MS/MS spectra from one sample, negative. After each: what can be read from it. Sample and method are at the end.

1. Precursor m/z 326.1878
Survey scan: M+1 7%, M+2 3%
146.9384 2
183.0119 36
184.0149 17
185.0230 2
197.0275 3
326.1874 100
[M-H]- of C18H30O3S; a weak lead is 4-dodecan-6-ylbenzenesulfonic acid, CCCCCCC(CCCCC)c1ccc(S(=O)(=O)O)cc1 or something close to it. Class: Benzene and substituted derivatives. What was isolated is the M+1 isotope of that ion. Estimated probability 0.51. Eluted at 9.9 min. Collision energy 35.

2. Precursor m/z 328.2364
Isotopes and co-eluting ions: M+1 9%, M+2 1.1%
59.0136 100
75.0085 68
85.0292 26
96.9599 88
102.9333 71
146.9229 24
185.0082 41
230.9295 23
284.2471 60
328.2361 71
The ion is C22H31O2-. What was isolated is the M+1 isotope of that ion. Eluted at 9.9 min. Collision energy 35.

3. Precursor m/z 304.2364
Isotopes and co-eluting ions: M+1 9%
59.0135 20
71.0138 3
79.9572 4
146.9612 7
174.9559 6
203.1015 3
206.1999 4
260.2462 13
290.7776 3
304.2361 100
The ion is C20H31O2-. What was isolated is the M+1 isotope of that ion. Eluted at 9.9 min. Collision energy 35.

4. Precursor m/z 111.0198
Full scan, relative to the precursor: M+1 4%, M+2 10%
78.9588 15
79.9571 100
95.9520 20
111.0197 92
Likely inorganic or metal-containing ion. Estimated probability 0.80. Eluted at 9.9 min. Collision energy 35.

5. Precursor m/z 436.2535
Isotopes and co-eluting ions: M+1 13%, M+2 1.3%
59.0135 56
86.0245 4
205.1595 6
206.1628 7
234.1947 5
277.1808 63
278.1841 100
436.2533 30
Likely formula C23H36N2O6 ([M-H]-, ion C23H35N2O6-). Class: Carboxylic acids and derivatives. What was isolated is the M+1 isotope of that ion. Estimated probability 0.90. Eluted at 9.9 min. Collision energy 35.

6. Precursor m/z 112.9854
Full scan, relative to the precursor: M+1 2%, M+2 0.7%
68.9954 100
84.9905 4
Likely Trifluoroacetic acid, O=C(O)C(F)(F)F (C2HF3O2, [M-H]-). Class: Carboxylic acids and derivatives. Estimated probability 0.81. Eluted at 9.9 min. Collision energy 35.
Annotated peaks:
68.9954: CF3- loss of CO2
84.9905: CF3O- loss of CO
Candidates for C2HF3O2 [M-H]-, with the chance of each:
Trifluoroacetic acid, O=C(O)C(F)(F)F (81%)
other (19%)

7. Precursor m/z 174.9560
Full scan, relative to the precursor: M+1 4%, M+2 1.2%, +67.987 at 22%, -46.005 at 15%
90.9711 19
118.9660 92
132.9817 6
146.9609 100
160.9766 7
Likely calcium adduct ion: CaC3H3O6-. Estimated probability 0.89. Eluted at 9.9 min. Collision energy 35.

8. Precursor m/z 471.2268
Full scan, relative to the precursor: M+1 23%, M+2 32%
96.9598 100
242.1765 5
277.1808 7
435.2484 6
The ion is C23H36ClN2O6-. A better scan would help confirm this. Eluted at 9.9 min. Collision energy 35.

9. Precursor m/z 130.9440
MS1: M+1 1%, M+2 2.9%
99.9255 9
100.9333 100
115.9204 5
Likely inorganic or metal-containing ion. Estimated probability 0.80. Eluted at 9.9 min. Collision energy 35.

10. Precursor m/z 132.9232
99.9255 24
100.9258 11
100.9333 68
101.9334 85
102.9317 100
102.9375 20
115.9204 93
Likely inorganic or metal-containing ion. Estimated probability 0.80. Eluted at 9.9 min. Collision energy 35.

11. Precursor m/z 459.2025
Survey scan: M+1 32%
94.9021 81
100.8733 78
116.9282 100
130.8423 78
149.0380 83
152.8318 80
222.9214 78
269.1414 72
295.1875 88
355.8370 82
Tentative composition C25H31O8-. A better scan would help confirm this. Some main peaks are unassigned, so the spectrum may be mixed. Eluted at 9.9 min. Collision energy 35.

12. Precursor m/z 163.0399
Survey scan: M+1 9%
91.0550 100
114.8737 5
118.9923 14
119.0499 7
Likely Phenylpyruvic acid, O=C(O)C(=O)Cc1ccccc1 (C9H8O3, [M-H]-). Estimated probability 0.87. Eluted at 9.9 min. Collision energy 35.
Annotated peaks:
91.0550: C7H7- (*Cc1ccccc1)
119.0499: C8H7O- loss of CO2
Candidates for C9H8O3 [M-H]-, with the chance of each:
Phenylpyruvic acid, O=C(O)C(=O)Cc1ccccc1 (87%)
other (13%)

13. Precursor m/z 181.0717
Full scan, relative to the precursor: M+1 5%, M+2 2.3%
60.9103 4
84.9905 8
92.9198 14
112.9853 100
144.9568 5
Tentative composition C6H13O6-. Some main peaks are unassigned, so the spectrum may be mixed. Eluted at 9.9 min. Collision energy 35.

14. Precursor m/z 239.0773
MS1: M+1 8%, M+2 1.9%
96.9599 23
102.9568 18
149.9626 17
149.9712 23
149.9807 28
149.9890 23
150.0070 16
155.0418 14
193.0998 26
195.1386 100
Tentative composition C8H15O8-. A better scan would help confirm this. Some main peaks are unassigned, so the spectrum may be mixed. Eluted at 9.9 min. Collision energy 35.

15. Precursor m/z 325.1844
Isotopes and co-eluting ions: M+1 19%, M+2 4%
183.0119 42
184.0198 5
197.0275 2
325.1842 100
[M-H]- of C18H30O3S; a weak lead is 4-dodecan-6-ylbenzenesulfonic acid, CCCCCCC(CCCCC)c1ccc(S(=O)(=O)O)cc1 or something close to it. Class: Benzene and substituted derivatives. Estimated probability 0.52. Eluted at 9.9 min. Collision energy 35.
Annotated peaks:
183.0119: C8H7O3S- loss of C10H22
184.0198: C8H8O3S-•
197.0275: C9H9O3S- loss of C9H20
325.1842: C18H29O3S- (precursor)
Candidates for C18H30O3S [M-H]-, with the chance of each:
4-dodecan-3-ylbenzenesulfonic acid, CCCCCCCCCC(CC)c1ccc(S(=O)(=O)O)cc1 (30%)
4-dodecan-2-ylbenzenesulfonic acid, CCCCCCCCCCC(C)c1ccc(S(=O)(=O)O)cc1 (9%)
4-dodecan-6-ylbenzenesulfonic acid, CCCCCCC(CCCCC)c1ccc(S(=O)(=O)O)cc1 (3%)
4-(4,6,8-trimethylnonan-3-yl)benzenesulfonic acid, CCC(c1ccc(S(=O)(=O)O)cc1)C(C)CC(C)CC(C)C (3%)
other (55%)

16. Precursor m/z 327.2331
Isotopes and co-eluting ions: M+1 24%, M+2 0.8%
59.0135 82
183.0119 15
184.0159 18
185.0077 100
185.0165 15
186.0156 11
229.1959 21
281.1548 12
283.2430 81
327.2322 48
The ion is C22H31O2-. Class: Fatty Acyls. Estimated probability 1.00. Eluted at 9.9 min. Collision energy 35.
Annotated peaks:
59.0135: C2H3O2-
229.1959: C17H25- loss of C5H6O2
283.2430: C21H31- loss of CO2
327.2322: C22H31O2- (precursor)

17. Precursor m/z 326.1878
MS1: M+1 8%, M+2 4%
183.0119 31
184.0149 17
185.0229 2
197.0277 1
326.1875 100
Likely formula C18H30O3S ([M-H]-, ion C18H29O3S-). Class: Benzene and substituted derivatives. What was isolated is the M+1 isotope of that ion. Estimated probability 0.93. Eluted at 10.0 min. Collision energy 35.

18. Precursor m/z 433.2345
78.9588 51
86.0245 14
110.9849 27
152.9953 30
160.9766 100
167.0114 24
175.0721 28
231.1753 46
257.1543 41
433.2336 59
Tentative composition C23H33N2O6-. A better scan would help confirm this. The spectrum may be mixed. Eluted at 10.0 min. Collision energy 35.

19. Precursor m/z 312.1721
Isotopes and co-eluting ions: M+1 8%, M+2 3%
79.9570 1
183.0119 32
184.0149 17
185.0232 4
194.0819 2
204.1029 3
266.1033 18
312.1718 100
The ion is C17H27O3S-. What was isolated is the M+1 isotope of that ion. Eluted at 10.0 min. Collision energy 35.

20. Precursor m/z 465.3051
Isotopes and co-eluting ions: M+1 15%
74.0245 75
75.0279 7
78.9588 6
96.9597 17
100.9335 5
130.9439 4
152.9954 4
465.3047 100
[M-H]- of C26H43NO6; probably glycocholic acid, CC(CCC(=O)NCC(=O)O)C1CCC2C3C(O)CC4CC(O)CCC4(C)C3CC(O)C12C or a near isomer. Class: Steroids and steroid derivatives. What was isolated is the M+1 isotope of that ion. Estimated probability 0.79. Eluted at 10.0 min. Collision energy 35.

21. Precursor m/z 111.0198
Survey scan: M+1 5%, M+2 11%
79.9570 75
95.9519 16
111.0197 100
Likely inorganic or metal-containing ion. A better scan would help confirm this. Estimated probability 0.78. Eluted at 10.0 min. Collision energy 35.

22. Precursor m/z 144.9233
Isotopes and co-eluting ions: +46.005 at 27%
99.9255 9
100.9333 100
Likely inorganic or metal-containing ion. Estimated probability 0.80. Eluted at 10.0 min. Collision energy 35.

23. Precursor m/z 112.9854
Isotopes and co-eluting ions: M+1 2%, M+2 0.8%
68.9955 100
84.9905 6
[M-H]- of C2HF3O2; best candidate, uncertain: Trifluoroacetic acid, O=C(O)C(F)(F)F. Estimated probability 0.60. Eluted at 10.0 min. Collision energy 35.
Annotated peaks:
68.9955: CF3- loss of CO2
84.9905: CF3O- loss of CO
Candidates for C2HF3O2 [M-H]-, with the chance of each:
Trifluoroacetic acid, O=C(O)C(F)(F)F (60%)
other (40%)

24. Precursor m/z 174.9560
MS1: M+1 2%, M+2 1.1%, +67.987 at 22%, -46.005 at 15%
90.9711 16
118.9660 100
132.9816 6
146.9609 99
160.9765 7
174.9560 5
Likely calcium adduct ion: CaC3H3O6-. Estimated probability 0.89. Eluted at 10.0 min. Collision energy 35.

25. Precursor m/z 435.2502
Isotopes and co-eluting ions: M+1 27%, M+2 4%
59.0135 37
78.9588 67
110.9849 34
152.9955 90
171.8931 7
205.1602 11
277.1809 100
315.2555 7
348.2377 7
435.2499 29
The ion is C23H35N2O6-. A better scan would help confirm this. Eluted at 10.0 min. Collision energy 35.

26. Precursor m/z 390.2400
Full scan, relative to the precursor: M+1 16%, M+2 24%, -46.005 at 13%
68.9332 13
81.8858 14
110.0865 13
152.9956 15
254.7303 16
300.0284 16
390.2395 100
Tentative composition C21H32N3O4-. A better scan would help confirm this. Eluted at 10.0 min. Collision energy 35.

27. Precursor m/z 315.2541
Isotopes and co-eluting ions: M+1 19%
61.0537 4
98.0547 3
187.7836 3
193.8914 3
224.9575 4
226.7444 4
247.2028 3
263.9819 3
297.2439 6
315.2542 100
The ion is C18H35O4-. Eluted at 10.0 min. Collision energy 35.

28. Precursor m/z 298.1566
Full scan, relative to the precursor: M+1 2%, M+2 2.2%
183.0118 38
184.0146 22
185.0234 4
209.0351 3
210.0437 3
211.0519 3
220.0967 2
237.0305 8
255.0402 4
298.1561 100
Likely formula C16H26O3S ([M-H]-, ion C16H25O3S-). Class: Benzene and substituted derivatives. What was isolated is the M+1 isotope of that ion. Estimated probability 0.93. Eluted at 10.0 min. Collision energy 35.

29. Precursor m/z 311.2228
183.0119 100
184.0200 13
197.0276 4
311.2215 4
The ion is C18H31O4-. The spectrum may be mixed. Eluted at 10.0 min. Collision energy 35.

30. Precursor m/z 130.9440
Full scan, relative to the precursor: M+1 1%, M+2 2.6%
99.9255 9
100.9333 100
Likely inorganic or metal-containing ion. Estimated probability 0.80. Eluted at 10.0 min. Collision energy 35.

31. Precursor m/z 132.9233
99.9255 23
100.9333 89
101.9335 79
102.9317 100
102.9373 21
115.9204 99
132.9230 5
Likely inorganic or metal-containing ion. Estimated probability 0.80. Eluted at 10.0 min. Collision energy 35.

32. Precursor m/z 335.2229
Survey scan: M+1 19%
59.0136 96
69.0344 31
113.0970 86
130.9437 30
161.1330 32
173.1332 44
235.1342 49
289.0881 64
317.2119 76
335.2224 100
Likely formula C20H32O4 ([M-H]-, ion C20H31O4-). Class: Fatty Acyls. Estimated probability 0.99. Eluted at 10.0 min. Collision energy 35.
Annotated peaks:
59.0136: C2H3O2-
69.0344: C4H5O-
113.0970: C7H13O-
161.1330: C12H17- loss of C8H14O4
173.1332: C13H17- loss of C7H14O4
235.1342: C14H19O3- loss of C6H12O
317.2119: C20H29O3- loss of H2O
335.2224: C20H31O4- (precursor)
Candidates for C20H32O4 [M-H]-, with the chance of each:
CCCCCC(O)C=CC1C2CC(CO2)C1C=CCCCC(=O)O (19%)
CCCCCC(O)C=CC1C2CC(O2)C1CC=CCCCC(=O)O (9%)
other (72%)

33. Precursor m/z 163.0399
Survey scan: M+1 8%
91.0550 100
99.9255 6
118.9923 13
Likely formula C9H8O3 ([M-H]-, ion C9H7O3-). Estimated probability 0.85. Eluted at 10.0 min. Collision energy 35.
Annotated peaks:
91.0550: C7H7- loss of C2O3

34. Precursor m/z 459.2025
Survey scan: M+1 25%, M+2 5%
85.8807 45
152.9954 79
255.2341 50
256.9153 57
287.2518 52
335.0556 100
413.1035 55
Tentative composition C25H31O8-. Some main peaks are unassigned, so the spectrum may be mixed. Eluted at 10.0 min. Collision energy 35.

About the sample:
Source: Homo sapiens
Mass spectrometer: Thermo Fusion Tribrid Orbitrap
Material: colon biopsy
Treatment: before FMT-AID
Clinical group: ulcerative colitis
Sample metadata: factor: Pre-FMT; sample source: Biopsy; chromatography: Reversed phase; ACQUITY UPLC CSH C18 (100 x 1 mm, 1.7 um)
Project: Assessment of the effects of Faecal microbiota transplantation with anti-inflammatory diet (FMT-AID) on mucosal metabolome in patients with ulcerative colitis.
